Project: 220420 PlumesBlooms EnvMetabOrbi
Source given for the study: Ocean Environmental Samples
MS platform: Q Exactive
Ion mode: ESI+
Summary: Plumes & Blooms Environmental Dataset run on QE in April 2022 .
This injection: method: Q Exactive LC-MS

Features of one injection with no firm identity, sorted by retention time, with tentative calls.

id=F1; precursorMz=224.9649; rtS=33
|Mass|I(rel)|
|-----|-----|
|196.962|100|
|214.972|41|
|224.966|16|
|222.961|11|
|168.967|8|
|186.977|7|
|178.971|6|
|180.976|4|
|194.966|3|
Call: Likely inorganic or metal-containing ion. Estimated probability 0.65.

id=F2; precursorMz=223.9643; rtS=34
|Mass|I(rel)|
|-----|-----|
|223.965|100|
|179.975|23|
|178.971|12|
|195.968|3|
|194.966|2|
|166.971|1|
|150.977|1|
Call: Likely inorganic or metal-containing ion. Estimated probability 0.80.

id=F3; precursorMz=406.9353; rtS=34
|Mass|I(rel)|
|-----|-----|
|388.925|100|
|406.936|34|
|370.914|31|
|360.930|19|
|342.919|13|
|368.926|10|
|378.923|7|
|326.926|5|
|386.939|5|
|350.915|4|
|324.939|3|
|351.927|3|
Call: Likely inorganic or metal-containing ion. Estimated probability 0.65.

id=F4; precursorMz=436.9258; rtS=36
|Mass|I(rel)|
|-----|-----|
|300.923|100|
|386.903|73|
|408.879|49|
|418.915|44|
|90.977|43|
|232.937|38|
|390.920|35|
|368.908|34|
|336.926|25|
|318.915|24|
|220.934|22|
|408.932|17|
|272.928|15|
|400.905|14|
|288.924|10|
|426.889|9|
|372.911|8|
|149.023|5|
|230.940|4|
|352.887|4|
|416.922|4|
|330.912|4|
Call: Likely inorganic or metal-containing ion. Estimated probability 0.65.

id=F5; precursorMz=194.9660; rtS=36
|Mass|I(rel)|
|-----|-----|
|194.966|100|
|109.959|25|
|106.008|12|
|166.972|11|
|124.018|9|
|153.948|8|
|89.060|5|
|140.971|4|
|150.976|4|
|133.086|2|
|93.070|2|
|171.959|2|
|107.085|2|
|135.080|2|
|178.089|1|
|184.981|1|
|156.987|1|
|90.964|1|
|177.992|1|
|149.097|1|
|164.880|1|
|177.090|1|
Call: Precursor loses CO to 166.972, CO2 to 150.976.

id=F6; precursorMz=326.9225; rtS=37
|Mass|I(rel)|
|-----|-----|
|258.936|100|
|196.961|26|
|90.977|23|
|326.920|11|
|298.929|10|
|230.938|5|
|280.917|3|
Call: Likely inorganic or metal-containing ion. Estimated probability 0.80.

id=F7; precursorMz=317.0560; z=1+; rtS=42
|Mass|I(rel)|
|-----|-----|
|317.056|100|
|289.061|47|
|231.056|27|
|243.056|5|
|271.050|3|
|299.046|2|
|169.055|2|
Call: Precursor loses CO to 289.061, C3H2O3 to 231.056.

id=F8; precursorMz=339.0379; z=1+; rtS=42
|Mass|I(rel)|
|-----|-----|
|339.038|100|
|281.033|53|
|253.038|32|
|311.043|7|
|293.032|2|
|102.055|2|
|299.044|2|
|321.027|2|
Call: Likely metal adduct ion. Estimated probability 0.63.

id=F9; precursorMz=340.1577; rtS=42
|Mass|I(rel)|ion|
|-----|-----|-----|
|253.089|100|C13H17O3S+|
|183.011|47|C8H7O3S+|
|340.158|23|C17H26NO4S+ (precursor)|
|88.076|14|C4H10NO+|
|235.079|12|C13H15O2S+|
|156.094|8||
|282.035|6||
|102.055|6|C4H8NO2+|
|211.079|5|C11H15O2S+|
Call: Tentative composition C17H26NO4S+. Estimated probability 0.69.

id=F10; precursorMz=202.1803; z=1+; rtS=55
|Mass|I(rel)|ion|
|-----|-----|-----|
|202.180|100|C11H24NO2+ (precursor)|
|102.091|35|C5H12NO+|
|184.969|14||
|130.008|5||
|161.003|5||
|183.985|5||
|167.107|4||
|167.070|3||
|149.096|3||
|133.008|3||
|185.081|3||
|107.086|3|C8H11+|
|175.055|3||
|139.076|3||
|128.071|3||
|123.117|2|C9H15+|
|170.117|2||
|148.019|2||
|99.044|2|C5H7O2+|
|98.060|2|C5H8NO+|
|88.076|2|C4H10NO+|
|184.097|2||
Call: Likely formula C11H23NO2 ([M+H]+, ion C11H24NO2+). Estimated probability 0.77.

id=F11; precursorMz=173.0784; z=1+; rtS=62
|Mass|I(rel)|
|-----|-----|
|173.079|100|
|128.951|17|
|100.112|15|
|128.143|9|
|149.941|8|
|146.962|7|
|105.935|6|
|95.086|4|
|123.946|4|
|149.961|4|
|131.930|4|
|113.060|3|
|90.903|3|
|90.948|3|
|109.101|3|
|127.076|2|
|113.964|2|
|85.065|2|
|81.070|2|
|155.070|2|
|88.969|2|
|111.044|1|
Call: Tentative composition C6H14NaO4+. This scan alone may not settle the call.

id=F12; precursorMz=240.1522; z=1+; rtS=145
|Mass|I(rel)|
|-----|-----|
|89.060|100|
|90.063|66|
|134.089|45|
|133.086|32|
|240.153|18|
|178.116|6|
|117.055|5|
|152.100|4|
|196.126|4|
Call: [M+H]+ of C10H22O6, probably pentaethylene glycol, OCCOCCOCCOCCOCCO. Likely class: Organooxygen compounds. What was isolated is the M+1 isotope of that ion. Estimated probability 0.83.

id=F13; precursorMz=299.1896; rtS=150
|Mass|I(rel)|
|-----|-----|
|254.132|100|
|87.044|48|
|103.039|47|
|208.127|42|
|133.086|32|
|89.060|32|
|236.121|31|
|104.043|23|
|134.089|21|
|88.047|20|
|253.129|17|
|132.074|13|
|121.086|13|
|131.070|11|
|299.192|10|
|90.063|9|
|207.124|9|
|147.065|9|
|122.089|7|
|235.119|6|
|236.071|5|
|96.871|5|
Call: The ion is C12H28NO7+. What was isolated is the M+1 isotope of that ion.

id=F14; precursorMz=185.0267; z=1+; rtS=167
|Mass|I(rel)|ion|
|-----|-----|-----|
|185.027|100|C8H9O3S+ (precursor)|
|168.024|21|C8H8O2S+•|
|105.034|11|C7H5O+|
|170.003|11|C7H6O3S+•|
|139.075|5||
|79.054|4|C6H7+|
|167.070|3||
|125.060|2|C7H9O2+|
|84.960|2||
|97.065|2|C6H9O+|
|121.065|2|C8H9O+|
|123.044|2|C7H7O2+|
|89.071|1||
|111.044|1|C6H7O2+|
|117.980|1||
|149.060|1||
|95.049|1|C6H7O+|
|168.996|1|C7H5O3S+|
|95.086|1||
|111.081|1||
|94.041|1||
|116.972|1||
Call: Tentative composition C8H9O3S+. Estimated probability 0.84.

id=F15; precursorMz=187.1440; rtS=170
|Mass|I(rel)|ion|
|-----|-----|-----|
|170.118|100|C9H16NO2+|
|127.075|63|C7H11O2+|
|169.086|56||
|151.075|48||
|123.081|37|C8H11O+|
|141.091|33|C8H13O2+|
|107.086|21|C8H11+|
|125.096|19|C8H13O+|
|135.080|17||
|153.091|17||
|95.086|16|C7H11+|
|109.065|15|C7H9O+|
|97.101|14|C7H13+|
|152.107|12|C9H14NO+|
|142.123|12|C8H16NO+|
|81.070|11|C6H9+|
|79.054|9|C6H7+|
|111.044|7||
|83.049|7|C5H7O+|
|124.112|7|C8H14N+|
|99.044|6|C5H7O2+|
|85.065|6|C5H9O+|
Call: Tentative composition C9H19N2O2+. The call may need more than this one scan. Estimated probability 0.78.
Candidates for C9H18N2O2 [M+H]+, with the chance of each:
nonanediamide, NC(=O)CCCCCCCC(N)=O (27%)
something else (73%)

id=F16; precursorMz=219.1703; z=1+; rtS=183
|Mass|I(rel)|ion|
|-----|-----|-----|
|156.102|100|C8H14NO2+|
|174.113|85|C8H16NO3+|
|139.075|33||
|128.107|10|C7H14NO+|
|138.091|9|C8H12NO+|
|111.080|8|C7H11O+|
|113.060|5|C6H9O2+|
|184.105|4||
|83.086|4||
Call: Likely formula C10H19NO3 ([M+NH4]+, ion C10H23N2O3+). Estimated probability 0.87.

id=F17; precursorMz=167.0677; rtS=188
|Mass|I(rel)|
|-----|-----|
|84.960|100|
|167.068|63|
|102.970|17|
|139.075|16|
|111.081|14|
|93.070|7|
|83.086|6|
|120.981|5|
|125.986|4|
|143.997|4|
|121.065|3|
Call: Fragments with one fitting formula: 111.081 C7H11O+, 83.086 C6H11+.

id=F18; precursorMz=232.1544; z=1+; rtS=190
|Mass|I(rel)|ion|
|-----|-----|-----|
|169.086|100|C9H13O3+|
|179.107|53|C11H15O2+|
|151.076|45|C9H11O2+|
|197.081|33||
|99.044|31|C5H7O2+|
|197.118|24|C11H17O3+|
|161.096|23|C11H13O+|
|208.955|21||
|215.092|20||
|173.096|20||
|127.075|19|C7H11O2+|
|141.055|17||
|133.101|17||
|123.080|16|C8H11O+|
|155.070|16|C8H11O3+|
|179.071|14||
|137.060|14|C8H9O2+|
|109.065|14|C7H9O+|
|113.060|12|C6H9O2+|
|172.133|10|C9H18NO2+|
|215.128|10|C11H19O4+|
|121.065|9|C8H9O+|
Call: Likely formula C11H18O4 ([M+NH4]+, ion C11H22NO4+). Estimated probability 0.83.

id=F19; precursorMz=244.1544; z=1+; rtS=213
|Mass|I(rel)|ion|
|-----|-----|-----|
|244.154|100|C12H22NO4+ (precursor)|
|227.092|24||
|209.117|21|C12H17O3+|
|181.086|20|C10H13O3+|
|191.106|17|C12H15O2+|
|209.081|13||
|227.127|13|C12H19O4+|
|163.112|11|C11H15O+|
|149.096|10|C10H13O+|
|99.044|9|C5H7O2+|
|226.181|8||
|111.044|8|C6H7O2+|
|163.075|8|C10H11O2+|
|226.108|8||
|91.892|8||
|107.086|8|C8H11+|
|208.106|8||
|151.076|8|C9H11O2+|
|181.122|7|C11H17O2+|
|149.060|7|C9H9O2+|
|95.049|7|C6H7O+|
|105.070|6|C8H9+|
Call: Likely formula C12H18O4 ([M+NH4]+, ion C12H22NO4+). Estimated probability 0.97.

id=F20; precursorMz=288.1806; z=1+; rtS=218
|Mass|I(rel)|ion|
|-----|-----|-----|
|207.101|100|C12H15O3+|
|235.097|79||
|253.107|78||
|225.113|45|C12H17O4+|
|193.086|34|C11H13O3+|
|189.090|30|C12H13O2+|
|95.049|20|C6H7O+|
|175.075|18|C11H11O2+|
|165.091|18||
|288.180|15|C14H26NO5+ (precursor)|
|217.086|13||
|253.144|11|C14H21O4+|
|149.060|10|C9H9O2+|
|107.049|9|C7H7O+|
|271.118|9||
|179.107|8|C11H15O2+|
|111.044|8|C6H7O2+|
|153.055|7|C8H9O3+|
|161.096|7|C11H13O+|
|88.076|7||
|109.064|7|C7H9O+|
|147.081|7|C10H11O+|
Call: Likely formula C14H22O5 ([M+NH4]+, ion C14H26NO5+). Estimated probability 0.82.

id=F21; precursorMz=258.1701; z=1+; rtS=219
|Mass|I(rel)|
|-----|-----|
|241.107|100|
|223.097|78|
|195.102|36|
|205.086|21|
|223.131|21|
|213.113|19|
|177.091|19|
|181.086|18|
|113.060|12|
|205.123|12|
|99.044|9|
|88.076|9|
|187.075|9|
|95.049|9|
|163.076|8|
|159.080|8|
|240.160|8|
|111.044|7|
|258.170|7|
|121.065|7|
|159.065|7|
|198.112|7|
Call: Tentative composition C13H24NO4+. Some main peaks are unassigned, so the spectrum may be mixed.

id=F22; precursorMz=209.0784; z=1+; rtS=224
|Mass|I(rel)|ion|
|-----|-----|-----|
|209.079|100|C9H14NaO4+ (precursor)|
|151.075|18|C9H11O2+|
|95.049|13|C6H7O+|
|81.034|2|C5H5O+|
|191.106|2||
|109.065|1|C7H9O+|
|149.096|1||
|163.112|1||
|127.075|1|C7H11O2+|
|105.070|1|C8H9+|
|163.075|1||
|107.049|1||
|145.101|1||
|99.044|1||
|81.070|1||
|97.065|1||
Call: Tentative composition C9H14NaO4+. Estimated probability 0.59.
